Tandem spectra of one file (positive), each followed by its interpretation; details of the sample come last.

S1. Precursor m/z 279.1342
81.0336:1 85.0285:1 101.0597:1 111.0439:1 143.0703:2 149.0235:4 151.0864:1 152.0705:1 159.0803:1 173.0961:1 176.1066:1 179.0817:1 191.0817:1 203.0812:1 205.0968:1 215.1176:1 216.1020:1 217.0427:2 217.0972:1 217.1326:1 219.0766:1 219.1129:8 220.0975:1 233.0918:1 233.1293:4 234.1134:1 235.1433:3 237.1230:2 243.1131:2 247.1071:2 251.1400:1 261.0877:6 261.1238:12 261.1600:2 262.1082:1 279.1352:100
Likely formula C14H18N2O4 ([M+H]+, ion C14H19N2O4+). Confidence 0.72. Observed at 2.7 min.
Peaks: 81.0336 C5H5O+; 85.0285 C4H5O2+; 101.0597 C5H9O2+; 111.0439 C6H7O2+; 143.0703 C7H11O3+; 149.0235 C8H5O3+; 151.0864 C8H11N2O+; 152.0705 C8H10NO2+; 159.0803 C11H11O+; 173.0961 C12H13O+; 176.1066 C11H14NO+; 179.0817 C9H11N2O2+; 191.0817 C10H11N2O2+ (C4H8O2 lost); 203.0812 C11H11N2O2+ (C3H8O2 lost); 205.0968 C11H13N2O2+ (C3H6O2 lost); 215.1176 C13H15N2O+ (CH2O2 + H2O lost); 216.1020 C13H14NO2+ (CH5NO2 lost); 217.0972 C12H13N2O2+ (C2H6O2 lost); 217.1326 C13H17N2O+ (CH2O3 lost); 219.0766 C11H11N2O3+ (C3H8O lost); 219.1129 C12H15N2O2+ (C2H4O2 lost); 220.0975 C12H14NO3+ (C2H5NO lost); 233.0918 C12H13N2O3+ (C2H6O lost); 233.1293 C13H17N2O2+ (CH2O2 lost); 234.1134 C13H16NO3+ (CH3NO lost); 235.1433 C13H19N2O2+ (CO2 lost); 237.1230 C12H17N2O3+ (C2H2O lost); 243.1131 C14H15N2O2+ (2 H2O lost); 247.1071 C13H15N2O3+ (CH4O lost); 251.1400 C13H19N2O3+ (CO lost); 261.1238 C14H17N2O3+ (H2O lost); 262.1082 C14H16NO4+ (NH3 lost); 279.1352 precursor

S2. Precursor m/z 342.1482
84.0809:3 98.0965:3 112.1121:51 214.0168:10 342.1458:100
Formula candidates: C15H24N3O4S+ (67% of fragment height). The first would be C15H23N3O4S as [M+H]+. If C15H24N3O4S+: fragment formulas: 214.0168 C8H8NO4S+, 112.1121 C7H14N+, 98.0965 C6H12N+, 84.0809 C5H10N+. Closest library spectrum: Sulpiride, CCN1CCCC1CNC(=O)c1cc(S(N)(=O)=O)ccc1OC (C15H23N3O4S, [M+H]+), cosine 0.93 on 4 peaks; too weak to name it. Observed at 2.7 min.

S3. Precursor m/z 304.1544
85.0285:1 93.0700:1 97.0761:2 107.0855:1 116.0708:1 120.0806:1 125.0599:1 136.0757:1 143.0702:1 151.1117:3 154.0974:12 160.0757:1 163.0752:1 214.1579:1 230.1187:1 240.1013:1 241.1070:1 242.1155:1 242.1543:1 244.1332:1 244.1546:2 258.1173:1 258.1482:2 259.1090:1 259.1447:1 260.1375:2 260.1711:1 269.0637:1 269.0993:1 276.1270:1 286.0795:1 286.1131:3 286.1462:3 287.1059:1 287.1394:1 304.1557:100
Mass differences fit CH2O2 to 258.1482. By mass alone: 154.0974 C7H12N3O+, 151.1117 C10H15O+, 136.0757 C8H10NO+, 120.0806 C8H10N+, 116.0708 C5H10NO2+, 107.0855 C8H11+, 97.0761 C5H9N2+, 93.0700 C7H9+, 85.0285 C4H5O2+. Observed at 2.7 min.

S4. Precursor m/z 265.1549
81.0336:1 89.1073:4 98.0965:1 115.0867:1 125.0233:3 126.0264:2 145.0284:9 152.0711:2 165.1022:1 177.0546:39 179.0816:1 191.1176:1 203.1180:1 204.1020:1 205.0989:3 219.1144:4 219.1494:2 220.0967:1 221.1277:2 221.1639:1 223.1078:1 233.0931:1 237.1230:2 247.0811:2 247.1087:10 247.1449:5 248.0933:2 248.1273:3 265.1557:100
Likely Feruloylputrescine, COc1cc(C=CC(=O)NCCCCN)ccc1O (C14H20N2O3, [M+H]+). Likely class: Cinnamic acids and derivatives. Confidence 0.73. Observed at 2.7 min.
Peaks: 89.1073 C4H13N2+ (*NCCCCN); 125.0233 C6H5O3+; 145.0284 C9H5O2+; 152.0711 C8H10NO2+; 177.0546 C10H9O3+ feruloyl acylium; 237.1230 C12H17N2O3+ (C2H4 lost); 247.1449 C14H19N2O2+ (H2O lost); 248.1273 C14H18NO3+ (NH3 lost); 265.1557 precursor
Candidates for C14H20N2O3 [M+H]+, with the chance of each: 0.73 Feruloylputrescine, COc1cc(C=CC(=O)NCCCCN)ccc1O; 0.03 COc1ccc(C=CC(=O)NCCCCN)cc1O; 0.24 something else

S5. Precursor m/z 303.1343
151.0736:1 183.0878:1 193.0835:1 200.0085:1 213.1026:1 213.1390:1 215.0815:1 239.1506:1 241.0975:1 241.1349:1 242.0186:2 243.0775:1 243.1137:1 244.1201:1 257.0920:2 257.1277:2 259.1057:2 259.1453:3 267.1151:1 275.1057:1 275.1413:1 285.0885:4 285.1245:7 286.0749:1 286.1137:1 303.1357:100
Tentative composition C16H19N2O4+. A better scan would help confirm this. Observed at 2.8 min.

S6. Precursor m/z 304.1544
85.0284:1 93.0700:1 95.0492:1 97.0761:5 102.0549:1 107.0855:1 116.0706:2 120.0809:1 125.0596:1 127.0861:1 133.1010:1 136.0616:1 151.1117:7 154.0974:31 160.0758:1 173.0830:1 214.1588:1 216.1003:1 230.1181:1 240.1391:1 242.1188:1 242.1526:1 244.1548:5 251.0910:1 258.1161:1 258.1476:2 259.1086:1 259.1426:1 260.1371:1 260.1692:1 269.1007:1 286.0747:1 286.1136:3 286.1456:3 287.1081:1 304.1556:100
By mass alone: 154.0974 C7H12N3O+, 151.1117 C10H15O+, 116.0706 C5H10NO2+, 97.0761 C5H9N2+. Observed at 2.8 min.

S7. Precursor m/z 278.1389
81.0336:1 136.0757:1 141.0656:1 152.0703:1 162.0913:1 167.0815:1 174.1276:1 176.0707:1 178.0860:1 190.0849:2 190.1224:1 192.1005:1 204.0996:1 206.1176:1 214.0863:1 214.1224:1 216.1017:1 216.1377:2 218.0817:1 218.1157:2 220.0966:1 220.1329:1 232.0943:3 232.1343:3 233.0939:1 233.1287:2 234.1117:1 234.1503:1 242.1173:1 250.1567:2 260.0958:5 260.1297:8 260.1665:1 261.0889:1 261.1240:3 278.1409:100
Mass differences fit 2 H2O to 242.1173, CH2O2 to 232.1343, CH2O2 + H2O to 214.1224. By mass alone: 174.1276 C12H16N+, 152.0703 C8H10NO2+, 141.0656 C6H9N2O2+, 136.0757 C8H10NO+, 81.0336 C5H5O+. Observed at 2.8 min.

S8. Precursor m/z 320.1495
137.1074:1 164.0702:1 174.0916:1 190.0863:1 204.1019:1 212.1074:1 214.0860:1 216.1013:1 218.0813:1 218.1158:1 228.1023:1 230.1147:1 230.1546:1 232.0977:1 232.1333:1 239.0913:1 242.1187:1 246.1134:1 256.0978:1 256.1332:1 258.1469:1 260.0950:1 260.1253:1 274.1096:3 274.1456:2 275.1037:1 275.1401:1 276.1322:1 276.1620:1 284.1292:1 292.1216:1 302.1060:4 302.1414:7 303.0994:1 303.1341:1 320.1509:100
Likely formula C17H21NO5 ([M+H]+, ion C17H22NO5+). Observed at 2.9 min.

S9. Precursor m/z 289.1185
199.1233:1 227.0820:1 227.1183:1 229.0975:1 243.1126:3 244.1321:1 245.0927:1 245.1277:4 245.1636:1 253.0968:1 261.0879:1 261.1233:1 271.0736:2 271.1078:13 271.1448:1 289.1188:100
[M+H]+ of C15H16N2O4; a weak lead is Apaziquone, Cn1c(C=CCO)c(CO)c2c1C(=O)C=C(N1CC1)C2=O or something close to it. Confidence 0.50. Observed at 2.9 min.
Peaks: 199.1233 C13H15N2+ (C2H2O4 lost); 227.0820 C13H11N2O2+ (C2H6O2 lost); 227.1183 C14H15N2O+ (CH2O3 lost); 229.0975 C13H13N2O2+ (C2H4O2 lost); 243.1126 C14H15N2O2+ (CH2O2 lost); 245.0927 C13H13N2O3+ (C2H4O lost); 245.1277 C14H17N2O2+ (CO2 lost); 253.0968 C15H13N2O2+ (2 H2O lost); 261.0879 C13H13N2O4+ (C2H4 lost); 261.1233 C14H17N2O3+ (CO lost); 271.1078 C15H15N2O3+ (H2O lost); 289.1188 precursor
Candidates for C15H16N2O4 [M+H]+, with the chance of each: 0.27 Apaziquone, Cn1c(C=CCO)c(CO)c2c1C(=O)C=C(N1CC1)C2=O; 0.04 CC1=NC(=Cc2[nH]c(C)c(C(=O)O)c2C)C(C)=C1C(=O)O; 0.69 something else

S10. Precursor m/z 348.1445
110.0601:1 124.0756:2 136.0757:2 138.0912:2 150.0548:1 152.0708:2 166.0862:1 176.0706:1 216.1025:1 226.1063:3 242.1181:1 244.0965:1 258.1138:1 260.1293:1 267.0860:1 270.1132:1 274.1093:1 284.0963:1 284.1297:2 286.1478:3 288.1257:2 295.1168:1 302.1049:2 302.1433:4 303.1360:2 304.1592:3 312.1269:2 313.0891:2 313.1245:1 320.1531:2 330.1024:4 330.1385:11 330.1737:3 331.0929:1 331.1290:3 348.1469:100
Mass differences fit C5H8O4 to 216.1025. By mass alone: 166.0862 C9H12NO2+, 152.0708 C8H10NO2+, 138.0912 C8H12NO+, 136.0757 C8H10NO+, 124.0756 C7H10NO+, 110.0601 C6H8NO+. Often a marker: 136.0757 (tyrosine immonium); isomers are possible. Observed at 3.0 min.

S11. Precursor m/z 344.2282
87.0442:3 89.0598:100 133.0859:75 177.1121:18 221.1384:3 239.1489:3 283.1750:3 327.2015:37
Likely heptaethylene glycol, OCCOCCOCCOCCOCCOCCOCCO (C14H30O8, [M+NH4]+). Likely class: Organooxygen compounds. Confidence 0.80. Observed at 3.3 min.
Peaks: 89.0598 C4H9O2+ (*CCOCCO); 133.0859 C6H13O3+ (*CCOCCOCCO); 177.1121 C8H17O4+ (*CCOCCOCCOCCO); 327.2015 C14H31O8+ (NH3 lost)
Candidates for C14H30O8 [M+NH4]+, with the chance of each: 0.80 heptaethylene glycol, OCCOCCOCCOCCOCCOCCOCCO; 0.20 something else

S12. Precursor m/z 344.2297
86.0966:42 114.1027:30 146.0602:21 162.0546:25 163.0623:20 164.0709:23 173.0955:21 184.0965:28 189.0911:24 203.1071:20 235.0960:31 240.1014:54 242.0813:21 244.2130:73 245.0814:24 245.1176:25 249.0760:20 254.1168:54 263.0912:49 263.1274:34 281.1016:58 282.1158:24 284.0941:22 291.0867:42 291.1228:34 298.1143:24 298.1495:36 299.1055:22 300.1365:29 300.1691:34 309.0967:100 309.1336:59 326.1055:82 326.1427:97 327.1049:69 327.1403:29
Composition C15H30N5O4+; not identified further. A better scan would help confirm this. Observed at 3.5 min.

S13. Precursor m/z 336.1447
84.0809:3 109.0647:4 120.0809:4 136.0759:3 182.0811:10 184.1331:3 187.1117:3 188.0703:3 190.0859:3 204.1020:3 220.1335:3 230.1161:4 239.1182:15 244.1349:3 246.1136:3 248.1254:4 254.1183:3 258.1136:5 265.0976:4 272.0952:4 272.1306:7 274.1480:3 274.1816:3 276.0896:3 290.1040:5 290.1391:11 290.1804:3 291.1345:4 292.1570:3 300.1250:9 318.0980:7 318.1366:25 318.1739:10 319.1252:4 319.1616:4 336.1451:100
Tentative composition C17H22NO6+. Observed at 3.5 min.

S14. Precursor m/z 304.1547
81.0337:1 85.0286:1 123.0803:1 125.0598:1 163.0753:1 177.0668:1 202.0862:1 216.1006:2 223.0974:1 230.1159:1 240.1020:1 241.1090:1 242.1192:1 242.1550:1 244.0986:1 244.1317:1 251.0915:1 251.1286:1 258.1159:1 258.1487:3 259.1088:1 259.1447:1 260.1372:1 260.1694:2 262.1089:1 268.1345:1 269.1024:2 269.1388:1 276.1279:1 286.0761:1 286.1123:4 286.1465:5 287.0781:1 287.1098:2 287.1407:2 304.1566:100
Mass differences fit 2 H2O to 268.1345, CH2O2 to 258.1487. By mass alone: 125.0598 C7H9O2+, 123.0803 C8H11O+, 85.0286 C4H5O2+, 81.0337 C5H5O+. Observed at 3.6 min.

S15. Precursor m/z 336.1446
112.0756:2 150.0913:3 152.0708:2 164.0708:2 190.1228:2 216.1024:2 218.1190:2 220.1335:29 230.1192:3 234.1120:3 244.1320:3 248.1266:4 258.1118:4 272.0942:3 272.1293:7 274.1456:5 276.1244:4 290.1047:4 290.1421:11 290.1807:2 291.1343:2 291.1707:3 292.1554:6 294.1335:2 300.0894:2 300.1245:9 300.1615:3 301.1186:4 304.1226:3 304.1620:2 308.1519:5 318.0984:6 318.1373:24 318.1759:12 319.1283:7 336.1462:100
Mass differences fit CO2 to 292.1554, C2H4O2 to 276.1244, CH2O2 + H2O to 272.1293. By mass alone: 152.0708 C8H10NO2+, 150.0913 C9H12NO+, 112.0756 C6H10NO+. Observed at 3.6 min.

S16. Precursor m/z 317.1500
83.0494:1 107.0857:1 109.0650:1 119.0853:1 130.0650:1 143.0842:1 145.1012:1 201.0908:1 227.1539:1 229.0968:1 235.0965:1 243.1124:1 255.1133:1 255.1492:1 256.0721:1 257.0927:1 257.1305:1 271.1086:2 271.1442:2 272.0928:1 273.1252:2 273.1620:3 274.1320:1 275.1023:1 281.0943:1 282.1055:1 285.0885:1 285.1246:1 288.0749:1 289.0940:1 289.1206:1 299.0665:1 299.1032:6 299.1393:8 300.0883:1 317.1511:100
Composition C17H21N2O4+; not identified further. A better scan would help confirm this. Observed at 3.7 min.

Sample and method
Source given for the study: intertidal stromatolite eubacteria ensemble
Instrument: Q Exactive
Site: S1
Material: pool water (dissolved organic matter)
Setting: stromatolite barrage pool
Extract: methanol (100%)
Method: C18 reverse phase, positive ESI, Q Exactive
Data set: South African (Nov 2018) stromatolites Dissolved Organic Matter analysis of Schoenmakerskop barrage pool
